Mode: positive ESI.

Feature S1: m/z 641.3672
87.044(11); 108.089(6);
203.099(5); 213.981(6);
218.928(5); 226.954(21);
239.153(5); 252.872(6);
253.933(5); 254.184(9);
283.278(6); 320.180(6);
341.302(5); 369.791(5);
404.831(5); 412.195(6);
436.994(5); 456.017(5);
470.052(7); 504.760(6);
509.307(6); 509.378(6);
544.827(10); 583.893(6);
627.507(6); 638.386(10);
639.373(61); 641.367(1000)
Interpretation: Ion formula probably C32H58KO10+. This ion alone may not settle the call. Retention 872 s.

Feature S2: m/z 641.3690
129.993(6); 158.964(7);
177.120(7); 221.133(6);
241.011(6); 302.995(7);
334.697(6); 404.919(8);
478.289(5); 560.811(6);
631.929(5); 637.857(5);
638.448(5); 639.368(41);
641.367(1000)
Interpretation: Ion formula probably C32H58KO10+. This ion alone may not settle the call. Retention 873 s.

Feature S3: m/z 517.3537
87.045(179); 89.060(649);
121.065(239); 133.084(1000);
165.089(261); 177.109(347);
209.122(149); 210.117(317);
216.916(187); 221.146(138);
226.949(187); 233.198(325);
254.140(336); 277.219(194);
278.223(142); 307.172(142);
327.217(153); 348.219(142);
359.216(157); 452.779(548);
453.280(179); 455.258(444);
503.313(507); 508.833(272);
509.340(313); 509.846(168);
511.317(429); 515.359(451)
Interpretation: Ion formula probably C28H51O8+. The selected precursor is its M+2 isotope peak. Retention 874 s.

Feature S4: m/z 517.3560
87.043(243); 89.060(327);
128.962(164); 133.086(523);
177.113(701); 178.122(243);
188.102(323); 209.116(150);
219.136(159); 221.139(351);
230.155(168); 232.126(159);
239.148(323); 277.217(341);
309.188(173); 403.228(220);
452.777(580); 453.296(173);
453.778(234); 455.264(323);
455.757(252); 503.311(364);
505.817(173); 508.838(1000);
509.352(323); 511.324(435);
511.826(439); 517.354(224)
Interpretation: Ion formula probably C28H51O8+. The selected precursor is its M+2 isotope peak. Retention 875 s.

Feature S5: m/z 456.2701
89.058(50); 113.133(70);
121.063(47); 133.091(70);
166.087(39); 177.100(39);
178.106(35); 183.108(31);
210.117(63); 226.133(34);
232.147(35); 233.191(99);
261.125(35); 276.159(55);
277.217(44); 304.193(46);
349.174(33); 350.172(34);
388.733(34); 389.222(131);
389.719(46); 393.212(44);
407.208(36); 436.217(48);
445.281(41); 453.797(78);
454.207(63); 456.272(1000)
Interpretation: Low-mass fragments fit 113.133 C8H17+, 89.058 C4H9O2+. Possible markers: 89.058 (polyethylene glycol unit). Retention 876 s.

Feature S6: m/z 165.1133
81.057(24); 107.059(97) [C6H7N2+];
124.087(160) [C6H10N3+]; 125.081(20) [C5H9N4+];
143.994(12); 148.087(322) [C8H10N3+];
165.113(1000) [C8H13N4+ (precursor)]
Interpretation: The ion is C8H13N4+. A better scan would help confirm this. Confidence 0.98. Retention 878 s.

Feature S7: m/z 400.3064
89.060(99); 93.066(34);
121.063(54) [C8H9O+]; 133.085(64);
135.071(44); 165.089(116) [C10H13O2+];
208.125(38); 221.144(129);
224.090(41); 226.085(37);
233.213(61); 271.155(1000) [C14H23O5+];
272.157(140); 273.154(60);
274.191(34); 277.192(34);
363.259(33); 368.192(33);
383.241(31); 383.277(486) [C22H39O5+];
383.947(31); 384.234(41);
384.288(114); 384.746(35)
Interpretation: Ion formula probably C22H42NO5+. Confidence 0.86. Retention 878 s.

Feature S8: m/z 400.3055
89.060(302); 121.065(236) [C8H9O+];
122.072(49); 124.080(64);
133.081(183); 150.070(79);
165.089(53) [C10H13O2+]; 174.006(57);
177.111(185); 220.888(49);
222.879(55); 231.152(64);
243.149(70); 251.967(49);
257.913(76); 271.156(1000);
272.158(123); 277.219(66);
286.880(59); 357.019(62);
362.877(49); 383.277(605) [C22H39O5+];
384.233(51); 384.286(79);
384.747(70); 385.236(85);
385.291(51); 392.743(74)
Interpretation: Ion formula probably C22H42NO5+. Confidence 0.84. Retention 879 s.

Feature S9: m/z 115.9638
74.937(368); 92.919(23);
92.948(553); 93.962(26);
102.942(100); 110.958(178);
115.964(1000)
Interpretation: Reads as inorganic or metal-containing ion. Confidence 0.80. Retention 880 s.

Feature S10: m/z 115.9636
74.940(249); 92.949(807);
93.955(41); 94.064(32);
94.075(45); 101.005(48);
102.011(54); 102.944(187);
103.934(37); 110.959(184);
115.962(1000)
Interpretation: Reads as inorganic or metal-containing ion. Confidence 0.80. Retention 881 s.

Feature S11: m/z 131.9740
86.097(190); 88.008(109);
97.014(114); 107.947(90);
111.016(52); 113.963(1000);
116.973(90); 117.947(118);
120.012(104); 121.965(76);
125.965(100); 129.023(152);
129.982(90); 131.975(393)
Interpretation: Reads as inorganic or metal-containing ion. A better scan would help confirm this. Confidence 0.77. Retention 885 s.

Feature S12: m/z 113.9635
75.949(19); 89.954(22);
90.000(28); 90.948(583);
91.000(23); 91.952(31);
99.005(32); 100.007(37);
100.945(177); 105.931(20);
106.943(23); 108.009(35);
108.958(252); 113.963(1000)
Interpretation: Reads as inorganic or metal-containing ion. Confidence 0.80. Retention 886 s.

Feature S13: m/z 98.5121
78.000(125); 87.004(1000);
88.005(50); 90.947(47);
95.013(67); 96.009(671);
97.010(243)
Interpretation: No confident match or formula. Retention 886 s.

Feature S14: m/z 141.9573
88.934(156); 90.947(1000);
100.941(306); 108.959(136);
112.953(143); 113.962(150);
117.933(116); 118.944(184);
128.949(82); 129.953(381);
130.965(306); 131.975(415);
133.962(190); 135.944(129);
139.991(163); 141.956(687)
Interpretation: Reads as inorganic or metal-containing ion. A better scan would help confirm this. Confidence 0.78. Retention 887 s.

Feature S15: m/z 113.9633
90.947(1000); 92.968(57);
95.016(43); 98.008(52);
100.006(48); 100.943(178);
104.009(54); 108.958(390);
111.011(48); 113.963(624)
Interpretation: Reads as inorganic or metal-containing ion. Confidence 0.80. Retention 888 s.

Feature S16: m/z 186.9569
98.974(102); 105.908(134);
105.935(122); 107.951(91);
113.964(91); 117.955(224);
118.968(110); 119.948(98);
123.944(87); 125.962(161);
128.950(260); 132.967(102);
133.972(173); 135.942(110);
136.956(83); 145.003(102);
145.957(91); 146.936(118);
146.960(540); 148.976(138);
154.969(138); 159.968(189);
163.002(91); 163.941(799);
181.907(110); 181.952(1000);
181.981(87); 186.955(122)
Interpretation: Reads as inorganic or metal-containing ion. A better scan would help confirm this. Confidence 0.78. Retention 888 s.

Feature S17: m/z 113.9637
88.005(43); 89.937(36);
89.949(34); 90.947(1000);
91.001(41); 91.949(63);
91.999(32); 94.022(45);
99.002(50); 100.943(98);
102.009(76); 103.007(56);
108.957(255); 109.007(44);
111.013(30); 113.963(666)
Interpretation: Reads as inorganic or metal-containing ion. Confidence 0.80. Retention 889 s.

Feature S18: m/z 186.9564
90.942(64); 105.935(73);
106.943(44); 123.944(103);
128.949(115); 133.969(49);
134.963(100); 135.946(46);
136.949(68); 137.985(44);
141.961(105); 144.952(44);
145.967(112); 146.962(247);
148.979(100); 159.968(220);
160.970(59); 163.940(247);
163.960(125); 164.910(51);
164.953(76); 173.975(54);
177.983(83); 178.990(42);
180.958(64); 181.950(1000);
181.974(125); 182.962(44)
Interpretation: Reads as inorganic or metal-containing ion. A better scan would help confirm this. Confidence 0.78. Retention 889 s.

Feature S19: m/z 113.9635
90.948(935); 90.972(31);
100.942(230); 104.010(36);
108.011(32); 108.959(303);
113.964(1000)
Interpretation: Reads as inorganic or metal-containing ion. Confidence 0.80. Retention 890 s.

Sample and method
Species: Citrus sinensis
Mass spectrometer: maXis 4G
Extract: ethanol (100%)
Material: leaf
Dataset: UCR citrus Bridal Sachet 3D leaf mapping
